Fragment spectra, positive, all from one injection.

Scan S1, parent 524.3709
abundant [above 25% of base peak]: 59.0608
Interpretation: Tentative composition C28H50N3O6+. This ion alone may not settle the call. (p = 0.85). It comes off at 6.4 min. Energy setting: 30.

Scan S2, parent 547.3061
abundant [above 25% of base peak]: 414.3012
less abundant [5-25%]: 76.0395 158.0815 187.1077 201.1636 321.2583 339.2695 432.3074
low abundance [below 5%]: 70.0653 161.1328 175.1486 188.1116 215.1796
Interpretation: Fragment formulas: 339.2695 C24H35O+, 76.0395 C2H6NO2+. Ion formula C26H47N2O8S+; adduct and structure open. It comes off at 6.4 min. Energy setting: 30.

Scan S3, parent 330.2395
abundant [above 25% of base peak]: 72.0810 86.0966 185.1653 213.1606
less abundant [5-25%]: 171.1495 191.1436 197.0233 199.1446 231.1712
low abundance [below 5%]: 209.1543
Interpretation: Peaks explained: 185.1653 C10H21N2O+, 86.0966 C5H12N+, 72.0810 C4H10N+. [M+H]+ of C16H31N3O4; a weak lead is Val-Val-Ile, CCC(C)C(NC(=O)C(NC(=O)C(N)C(C)C)C(C)C)C(=O)O or something close to it. Likely class: Polypeptides. (p = 0.52). It comes off at 6.4 min. Energy setting: 30.
Structure candidates for C16H31N3O4 [M+H]+, most likely first: Val-Val-Ile, CCC(C)C(NC(=O)C(NC(=O)C(N)C(C)C)C(C)C)C(=O)O (0.21); Val-Ile-Val, CCC(C)C(NC(=O)C(N)C(C)C)C(=O)NC(C(=O)O)C(C)C (0.13); something else (0.66)

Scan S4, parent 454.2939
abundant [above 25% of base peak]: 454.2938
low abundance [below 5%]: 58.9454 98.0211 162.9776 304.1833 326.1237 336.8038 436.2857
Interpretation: Ion formula C26H41NNaO4+; adduct and structure open. This ion alone may not settle the call. It comes off at 6.4 min. Energy setting: 30.

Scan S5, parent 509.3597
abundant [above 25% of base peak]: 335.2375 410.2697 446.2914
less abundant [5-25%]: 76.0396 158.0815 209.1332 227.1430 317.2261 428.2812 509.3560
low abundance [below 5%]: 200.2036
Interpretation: Fragments: 446.2914 C26H40NO5+, 428.2812 C26H38NO4+, 410.2697 C26H36NO3+, 76.0396 C2H6NO2+. Tentative composition C28H49N2O6+. (p = 0.53). It comes off at 6.4 min. Energy setting: 30.

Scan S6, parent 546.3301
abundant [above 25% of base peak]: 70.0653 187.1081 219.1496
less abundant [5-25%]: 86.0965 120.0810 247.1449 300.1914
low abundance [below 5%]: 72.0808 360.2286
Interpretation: Main product ions: 247.1449 C14H19N2O2+, 219.1496 C13H19N2O+, 187.1081 C8H15N2O3+, 70.0653 C4H8N+. Ion C28H44N5O6+, likely [M+H]+ of C28H43N5O6; structure open. Likely class: Polypeptides. (p = 0.89). It comes off at 6.4 min. Energy setting: 30.

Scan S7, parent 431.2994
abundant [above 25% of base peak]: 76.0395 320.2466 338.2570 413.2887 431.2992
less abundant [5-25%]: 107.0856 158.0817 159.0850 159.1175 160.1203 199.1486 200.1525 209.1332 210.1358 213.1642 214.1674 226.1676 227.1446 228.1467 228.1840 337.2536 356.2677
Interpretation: Ion formula C26H40NO4+; adduct and structure open. What was isolated is the M+1 isotope of that ion. It comes off at 6.4 min. Energy setting: 30.

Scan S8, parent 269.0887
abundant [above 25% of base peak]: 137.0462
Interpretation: Ion C10H13N4O5+, likely [M+H]+ of C10H12N4O5; structure open. This scan alone may not settle the call. (p = 0.71). It comes off at 6.4 min. Energy setting: 30.
Structure candidates for C10H12N4O5 [M+H]+, most likely first: Inosine, O=c1nc[nH]c2c1ncn2C1OC(CO)C(O)C1O (0.37); Allopurinol riboside, OCC1OC(n2ncc3c(O)ncnc32)C(O)C1O (0.11); 2-(6-hydroxypurin-9-yl)oxane-3,4,5-triol, Oc1ncnc2c1ncn2C1OCC(O)C(O)C1O (0.04); something else (0.48)

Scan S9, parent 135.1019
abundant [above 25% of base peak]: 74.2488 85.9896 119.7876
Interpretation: Ion formula C6H15O3+; adduct and structure open. This scan alone may not settle the call. Some main peaks are unassigned, so the spectrum may be mixed. It comes off at 6.5 min. Energy setting: 30.

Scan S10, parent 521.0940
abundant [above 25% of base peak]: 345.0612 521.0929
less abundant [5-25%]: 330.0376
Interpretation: Ion C23H21O14+, likely [M+H]+ of C23H20O14; structure open. (p = 0.75). It comes off at 6.5 min. Energy setting: 30.
Structure candidates for C23H20O14 [M+H]+, most likely first: COc1c(-c2ccc(OC3OC(C(=O)O)C(O)C(O)C3O)c(O)c2)oc2cc3c(c(O)c2c1=O)OCO3 (0.38); COc1ccc(-c2oc3cc4c(c(O)c3c(=O)c2OC2OC(C(=O)O)C(O)C(O)C2O)OCO4)cc1O (0.09); something else (0.53)

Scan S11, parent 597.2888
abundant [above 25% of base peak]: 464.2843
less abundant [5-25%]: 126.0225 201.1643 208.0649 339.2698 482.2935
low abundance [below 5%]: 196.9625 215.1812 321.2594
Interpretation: Assigned ions: 339.2698 C24H35O+, 321.2594 C24H33+, 208.0649 C7H14NO4S+, 201.1643 C15H21+, 126.0225 C2H8NO3S+. Ion formula C26H49N2O9S2+; adduct and structure open. It comes off at 6.5 min. Energy setting: 30.

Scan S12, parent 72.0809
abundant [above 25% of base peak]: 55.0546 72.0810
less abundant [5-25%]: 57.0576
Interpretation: Ion formula C4H10N+; adduct and structure open. (p = 1.00). It comes off at 6.5 min. Energy setting: 30.

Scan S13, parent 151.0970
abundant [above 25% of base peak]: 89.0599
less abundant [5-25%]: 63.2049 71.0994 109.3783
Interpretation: Ion C6H15O4+, likely [M+H]+ of C6H14O4; structure open. This scan alone may not settle the call. (p = 0.83). It comes off at 6.5 min. Energy setting: 30.
Structure candidates for C6H14O4 [M+H]+, most likely first: Triethylene glycol, OCCOCCOCCO (0.37); something else (0.63)

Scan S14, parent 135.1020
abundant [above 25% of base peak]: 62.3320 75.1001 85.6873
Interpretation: Tentative composition C6H15O3+. This scan alone may not settle the call. Some main peaks are unassigned, so the spectrum may be mixed. It comes off at 6.5 min. Energy setting: 30.

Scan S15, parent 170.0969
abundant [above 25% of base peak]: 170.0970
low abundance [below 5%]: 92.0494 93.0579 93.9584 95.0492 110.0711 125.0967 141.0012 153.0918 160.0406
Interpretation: Ion formula C12H12N+; adduct and structure open. This scan alone may not settle the call. It comes off at 6.5 min. Energy setting: 30.

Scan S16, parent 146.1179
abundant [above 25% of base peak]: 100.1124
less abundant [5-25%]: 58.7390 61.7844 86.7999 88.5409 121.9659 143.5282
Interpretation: Ion formula C7H16NO2+; adduct and structure open. Likely class: Carboxylic acids and derivatives. (p = 1.00). It comes off at 6.5 min. Energy setting: 30.

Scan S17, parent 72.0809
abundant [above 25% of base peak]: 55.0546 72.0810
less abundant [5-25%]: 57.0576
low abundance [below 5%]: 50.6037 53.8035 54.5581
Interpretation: Ion C4H10N+, likely [M+H]+ of C4H9N; structure open. (p = 0.92). It comes off at 6.5 min. Energy setting: 30.
Structure candidates, most likely first: Pyrrolidine, C1CCNC1 as [M+H]+ (0.25); 1-amino-2-methylpropan-2-ol, CC(C)(O)CN as [M+H-H2O]+ (0.05); something else (0.70)

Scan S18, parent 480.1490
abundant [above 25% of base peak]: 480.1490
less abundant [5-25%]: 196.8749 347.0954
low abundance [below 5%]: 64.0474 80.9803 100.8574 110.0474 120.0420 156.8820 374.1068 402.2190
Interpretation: Fragment formulas: 374.1068 C13H21NNaO10+, 347.0954 C12H20NaO10+, 120.0420 C5H7NNaO+. [M+Na]+ of C20H27NO11; a weak lead is amygdalin, N#CC(OC1OC(COC2OC(CO)C(O)C(O)C2O)C(O)C(O)C1O)c1ccccc1 or something close to it. It comes off at 6.5 min. Energy setting: 30.

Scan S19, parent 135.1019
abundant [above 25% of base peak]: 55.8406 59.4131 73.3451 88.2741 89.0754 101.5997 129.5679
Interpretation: Ion formula C6H15O3+; adduct and structure open. This scan alone may not settle the call. Some main peaks are unassigned, so the spectrum may be mixed. It comes off at 6.6 min. Energy setting: 30.

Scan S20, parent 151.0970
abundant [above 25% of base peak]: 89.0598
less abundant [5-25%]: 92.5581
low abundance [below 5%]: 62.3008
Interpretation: Ion C6H15O4+, likely [M+H]+ of C6H14O4; structure open. This scan alone may not settle the call. (p = 0.82). It comes off at 6.6 min. Energy setting: 30.
Structure candidates for C6H14O4 [M+H]+, most likely first: Triethylene glycol, OCCOCCOCCO (0.37); something else (0.63)

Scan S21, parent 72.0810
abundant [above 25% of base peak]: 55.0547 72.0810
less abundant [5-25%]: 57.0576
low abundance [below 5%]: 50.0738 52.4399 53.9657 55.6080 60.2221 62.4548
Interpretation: Ion C4H10N+, likely [M+H]+ of C4H9N; structure open. (p = 0.96). It comes off at 6.6 min. Energy setting: 30.

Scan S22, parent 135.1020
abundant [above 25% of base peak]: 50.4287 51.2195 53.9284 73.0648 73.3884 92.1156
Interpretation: Ion C6H15O3+, likely [M+H]+ of C6H14O3; structure open. Some main peaks are unassigned, so the spectrum may be mixed. It comes off at 6.6 min. Energy setting: 30.

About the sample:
Organism or sample type: Homo sapiens
Instrument: Thermo Q Exactive Plus Orbitrap
Method: HILIC, positive mode
Material: jejunum lumen supernatant
Time: time point 6
This injection: factor: Time point 6
Dataset: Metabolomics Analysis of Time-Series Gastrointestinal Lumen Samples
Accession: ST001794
